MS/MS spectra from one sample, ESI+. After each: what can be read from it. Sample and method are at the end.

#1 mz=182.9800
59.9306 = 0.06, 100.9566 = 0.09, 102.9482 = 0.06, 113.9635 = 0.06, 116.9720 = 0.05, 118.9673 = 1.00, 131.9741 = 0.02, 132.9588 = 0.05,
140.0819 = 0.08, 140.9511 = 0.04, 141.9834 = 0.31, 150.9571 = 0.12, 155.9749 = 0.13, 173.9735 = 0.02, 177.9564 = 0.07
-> Likely inorganic or metal-containing ion. Estimated probability 0.80. RT = 11.8 min

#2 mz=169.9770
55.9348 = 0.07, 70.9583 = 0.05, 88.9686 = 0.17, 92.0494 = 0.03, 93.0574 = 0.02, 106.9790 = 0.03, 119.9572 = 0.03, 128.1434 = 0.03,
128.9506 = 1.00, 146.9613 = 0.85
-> Likely inorganic or metal-containing ion. Estimated probability 0.80. RT = 11.8 min

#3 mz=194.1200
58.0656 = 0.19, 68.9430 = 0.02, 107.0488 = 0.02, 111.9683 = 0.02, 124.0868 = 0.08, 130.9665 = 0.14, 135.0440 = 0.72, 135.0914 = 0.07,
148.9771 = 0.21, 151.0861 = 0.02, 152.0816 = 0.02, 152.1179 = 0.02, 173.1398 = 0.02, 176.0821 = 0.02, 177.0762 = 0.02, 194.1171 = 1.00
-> Fragments with one fitting formula: 58.0656 C3H8N+. No formula scored well. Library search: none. RT = 11.8 min

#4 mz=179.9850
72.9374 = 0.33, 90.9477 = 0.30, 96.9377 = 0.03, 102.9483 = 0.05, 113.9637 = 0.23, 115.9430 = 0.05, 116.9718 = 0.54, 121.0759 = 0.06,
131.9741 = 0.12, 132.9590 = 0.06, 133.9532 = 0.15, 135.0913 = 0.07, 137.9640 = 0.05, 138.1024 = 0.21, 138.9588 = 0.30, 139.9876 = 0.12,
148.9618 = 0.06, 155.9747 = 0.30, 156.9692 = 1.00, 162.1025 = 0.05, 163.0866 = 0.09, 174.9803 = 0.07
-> Likely inorganic or metal-containing ion. Estimated probability 0.80. RT = 11.8 min

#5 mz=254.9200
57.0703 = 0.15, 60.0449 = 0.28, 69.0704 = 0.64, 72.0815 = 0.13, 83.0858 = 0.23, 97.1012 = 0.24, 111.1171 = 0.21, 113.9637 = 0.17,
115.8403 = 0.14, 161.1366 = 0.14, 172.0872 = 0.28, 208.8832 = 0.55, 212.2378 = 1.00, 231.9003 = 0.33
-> Likely inorganic or metal-containing ion. A better scan would help confirm this. Estimated probability 0.78. RT = 11.8 min

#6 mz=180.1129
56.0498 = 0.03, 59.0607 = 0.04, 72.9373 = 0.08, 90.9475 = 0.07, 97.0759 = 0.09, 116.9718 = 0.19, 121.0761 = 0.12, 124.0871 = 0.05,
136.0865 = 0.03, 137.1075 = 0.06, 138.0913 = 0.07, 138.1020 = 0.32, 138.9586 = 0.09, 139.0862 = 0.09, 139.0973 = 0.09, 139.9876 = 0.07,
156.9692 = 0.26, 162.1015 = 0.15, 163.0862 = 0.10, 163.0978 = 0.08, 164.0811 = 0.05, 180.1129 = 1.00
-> Best ion formula, uncertain: C9H14N3O+. A better scan would help confirm this. RT = 11.8 min

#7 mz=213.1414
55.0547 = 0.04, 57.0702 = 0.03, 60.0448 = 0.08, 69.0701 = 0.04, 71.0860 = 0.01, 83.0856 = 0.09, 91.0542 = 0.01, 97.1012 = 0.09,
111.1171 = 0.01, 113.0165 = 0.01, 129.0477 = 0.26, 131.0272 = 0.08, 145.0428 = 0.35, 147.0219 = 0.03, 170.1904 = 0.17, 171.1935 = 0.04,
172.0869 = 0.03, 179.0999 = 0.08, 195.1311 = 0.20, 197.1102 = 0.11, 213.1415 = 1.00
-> Losses from the precursor: H2O to 195.1311. Fragments with one fitting formula: 97.1012 C7H13+, 83.0856 C6H11+, 69.0701 C5H9+, 57.0702 C4H9+, 55.0547 C4H7+. No formula scored well. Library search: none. RT = 11.8 min

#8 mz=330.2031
83.0604 = 0.12 (C4H7N2+), 124.0869 = 0.89 (C6H10N3+), 125.0708 = 0.02, 148.0869 = 0.13 (C8H10N3+), 165.1135 = 0.90 (C8H13N4+), 166.0977 = 0.22 (C8H12N3O+), 207.1240 = 1.00 (C10H15N4O+), 208.1270 = 0.03,
230.1404 = 0.08 (C12H16N5+)
-> Best ion formula, uncertain: C16H24N7O+. This ion alone may not settle the call. Estimated probability 0.58. RT = 11.8 min

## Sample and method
Organism or sample type: Mus musculus
MS platform: Q Exactive
Material: feces
Strain: C57BL/6N
Setting: chronic disruption of rhythms
Time: day -1
Method: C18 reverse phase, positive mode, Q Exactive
Social defeat: SD
Latitude and longitude as deposited: 40.10 N, 107.25 W
Treatment: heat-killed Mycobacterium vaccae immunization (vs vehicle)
Data set: ONR Primary - Stool
